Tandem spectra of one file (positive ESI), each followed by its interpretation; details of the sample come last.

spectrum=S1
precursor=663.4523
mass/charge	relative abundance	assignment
663.454	24.7	C42H64O4P+ precursor
607.390	71.5	C38H56O4P+ loss of C4H8
551.327	100.0	C34H48O4P+
539.594	21.7
538.590	37.3
495.265	58.5	C30H40O4P+
357.392	7.1
356.388	39.8
338.377	11.5
97.101	4.9	C7H13+
$$$$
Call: Likely Tris(2,4-di-tert-butylphenyl)phosphate, CC(C)(C)c1ccc(OP(=O)(Oc2ccc(C(C)(C)C)cc2C(C)(C)C)Oc2ccc(C(C)(C)C)cc2C(C)(C)C)c(C(C)(C)C)c1 (C42H63O4P, [M+H]+). A better scan would help confirm this. Confidence 0.74. Retention time: 75.8 min.
Possible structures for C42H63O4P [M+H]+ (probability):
74% Tris(2,4-di-tert-butylphenyl)phosphate, CC(C)(C)c1ccc(OP(=O)(Oc2ccc(C(C)(C)C)cc2C(C)(C)C)Oc2ccc(C(C)(C)C)cc2C(C)(C)C)c(C(C)(C)C)c1
4% tris(3,5-ditert-butylphenyl) phosphate, CC(C)(C)c1cc(OP(=O)(Oc2cc(C(C)(C)C)cc(C(C)(C)C)c2)Oc2cc(C(C)(C)C)cc(C(C)(C)C)c2)cc(C(C)(C)C)c1
22% not listed

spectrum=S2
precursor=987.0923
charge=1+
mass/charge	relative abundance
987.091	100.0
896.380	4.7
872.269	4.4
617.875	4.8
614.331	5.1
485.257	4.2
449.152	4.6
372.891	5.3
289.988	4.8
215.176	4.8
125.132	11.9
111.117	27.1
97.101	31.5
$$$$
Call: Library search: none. No confident formula. Small ions: 125.132 C9H17+, 111.117 C8H15+, 97.101 C7H13+. Retention time: 76.3 min.

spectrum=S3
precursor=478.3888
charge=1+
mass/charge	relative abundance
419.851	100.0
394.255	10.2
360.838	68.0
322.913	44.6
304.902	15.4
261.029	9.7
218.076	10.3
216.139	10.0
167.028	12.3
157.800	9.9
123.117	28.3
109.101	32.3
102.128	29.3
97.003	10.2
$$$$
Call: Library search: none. No confident formula. Small ions: 123.117 C9H15+, 109.101 C8H13+, 102.128 C6H16N+. Retention time: 76.3 min.

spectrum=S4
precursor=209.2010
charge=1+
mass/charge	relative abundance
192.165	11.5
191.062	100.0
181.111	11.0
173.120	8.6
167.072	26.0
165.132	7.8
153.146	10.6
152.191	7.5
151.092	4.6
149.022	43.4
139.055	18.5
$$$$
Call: Ion formula C13H25N2+; adduct and structure open. A better scan would help confirm this. Much of the strong signal is not assigned to this ion. Retention time: 76.5 min.

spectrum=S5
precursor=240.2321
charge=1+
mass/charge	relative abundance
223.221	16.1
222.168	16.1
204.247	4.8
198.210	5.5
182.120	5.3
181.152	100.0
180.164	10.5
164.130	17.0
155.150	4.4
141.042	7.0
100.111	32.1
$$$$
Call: Best ion formula, uncertain: C15H30NO+. A better scan would help confirm this. Much of the strong signal is not assigned to this ion. Retention time: 76.5 min.

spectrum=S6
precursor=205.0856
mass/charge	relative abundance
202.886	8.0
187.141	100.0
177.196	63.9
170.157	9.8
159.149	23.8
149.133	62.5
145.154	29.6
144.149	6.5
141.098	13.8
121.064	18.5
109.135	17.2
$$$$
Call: Best ion formula, uncertain: C12H13O3+. Much of the strong signal is not assigned to this ion. Retention time: 76.6 min.

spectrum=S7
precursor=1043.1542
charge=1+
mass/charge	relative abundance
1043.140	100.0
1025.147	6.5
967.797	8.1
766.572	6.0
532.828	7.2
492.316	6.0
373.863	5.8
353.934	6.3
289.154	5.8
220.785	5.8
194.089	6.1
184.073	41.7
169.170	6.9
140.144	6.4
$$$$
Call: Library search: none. No confident formula. Precursor loses H2O to 1025.147. Small ions: 169.170 C10H21N2+, 140.144 C9H18N+. Retention time: 77.2 min.

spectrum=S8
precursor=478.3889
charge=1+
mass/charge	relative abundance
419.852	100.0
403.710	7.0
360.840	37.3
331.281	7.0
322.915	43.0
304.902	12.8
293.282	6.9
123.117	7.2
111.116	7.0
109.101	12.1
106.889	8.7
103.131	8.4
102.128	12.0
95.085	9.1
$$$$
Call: Best ion formula, uncertain: C29H52NO4+. A better scan would help confirm this. Retention time: 77.3 min.

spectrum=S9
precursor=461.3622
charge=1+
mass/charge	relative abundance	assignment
255.120	6.3
195.099	5.2
181.082	7.6
149.023	100.0	C8H5O3+
137.056	5.2
123.117	6.6	C9H15+
123.081	4.2	C8H11O+
123.041	8.0
121.101	5.7	C9H13+
109.101	9.8	C8H13+
97.101	6.7	C7H13+
95.085	6.8	C7H11+
$$$$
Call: Best ion formula, uncertain: C29H49O4+. Likely class: Benzene and substituted derivatives. Confidence 0.72. Retention time: 77.3 min.
Possible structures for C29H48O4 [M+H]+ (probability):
19% 1-O-decyl 2-O-undecyl benzene-1,2-dicarboxylate, CCCCCCCCCCCOC(=O)c1ccccc1C(=O)OCCCCCCCCCC
8% 1-O-decyl 2-O-(9-methyldecyl) benzene-1,2-dicarboxylate, CCCCCCCCCCOC(=O)c1ccccc1C(=O)OCCCCCCCCC(C)C
4% 2-O-(8-methylnonyl) 1-O-undecyl benzene-1,2-dicarboxylate, CCCCCCCCCCCOC(=O)c1ccccc1C(=O)OCCCCCCCC(C)C
69% not listed

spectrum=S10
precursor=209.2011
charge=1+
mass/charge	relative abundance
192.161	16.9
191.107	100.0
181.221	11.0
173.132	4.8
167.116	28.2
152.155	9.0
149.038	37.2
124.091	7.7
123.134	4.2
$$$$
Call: Ion formula C13H25N2+; adduct and structure open. A better scan would help confirm this. Much of the strong signal is not assigned to this ion. Retention time: 77.5 min.

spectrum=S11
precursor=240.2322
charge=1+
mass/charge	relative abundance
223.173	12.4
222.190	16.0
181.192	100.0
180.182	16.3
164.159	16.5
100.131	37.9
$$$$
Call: Best ion formula, uncertain: C15H30NO+. A better scan would help confirm this. Much of the strong signal is not assigned to this ion. Retention time: 77.8 min.

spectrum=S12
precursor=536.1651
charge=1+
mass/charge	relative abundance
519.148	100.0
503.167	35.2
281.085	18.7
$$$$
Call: Reads as siloxane background ion. A better scan would help confirm this. Confidence 0.93. Retention time: 77.9 min.

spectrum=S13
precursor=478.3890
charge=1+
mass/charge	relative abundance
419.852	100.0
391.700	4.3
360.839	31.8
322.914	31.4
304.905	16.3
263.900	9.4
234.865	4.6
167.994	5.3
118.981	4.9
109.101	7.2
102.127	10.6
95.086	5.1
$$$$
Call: Best ion formula, uncertain: C29H52NO4+. A better scan would help confirm this. Much of the strong signal is not assigned to this ion. Retention time: 78.4 min.

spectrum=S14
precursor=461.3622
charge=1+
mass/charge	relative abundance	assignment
461.361	9.4	C29H49O4+ precursor
387.171	4.6
372.300	4.0
255.120	10.8
197.077	5.1
181.083	9.8
149.023	100.0	C8H5O3+
137.057	6.3
123.117	7.6	C9H15+
123.080	7.1	C8H11O+
123.042	9.0
121.101	8.2	C9H13+
109.101	7.2	C8H13+
95.085	6.2	C7H11+
$$$$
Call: C29H49O4+; most likely C29H48O4 as [M+H]+. No structure assigned. A better scan would help confirm this. Confidence 0.76. Retention time: 78.4 min.
Possible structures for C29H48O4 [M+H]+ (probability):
11% 1-O-decyl 2-O-undecyl benzene-1,2-dicarboxylate, CCCCCCCCCCCOC(=O)c1ccccc1C(=O)OCCCCCCCCCC
10% 2-henicosoxycarbonylbenzoic acid, CCCCCCCCCCCCCCCCCCCCCOC(=O)c1ccccc1C(=O)O
79% not listed

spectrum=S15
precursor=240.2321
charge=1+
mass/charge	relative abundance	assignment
240.232	100.0	C15H30NO+ precursor
181.170	17.4
164.143	2.4
141.127	3.9	C9H17O+ loss of C6H13N
123.117	2.6	C9H15+
100.112	42.1	C6H14N+
$$$$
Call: Best ion formula, uncertain: C15H30NO+. Confidence 0.64. Retention time: 78.8 min.

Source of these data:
Organism or sample type: Homo sapiens
Acquired on: LTQ Orbitrap Velos
Method: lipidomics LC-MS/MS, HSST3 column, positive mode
Treatment: icMERS-CoV infection
Time: 36 h
Material: primary lung fibroblasts
Study: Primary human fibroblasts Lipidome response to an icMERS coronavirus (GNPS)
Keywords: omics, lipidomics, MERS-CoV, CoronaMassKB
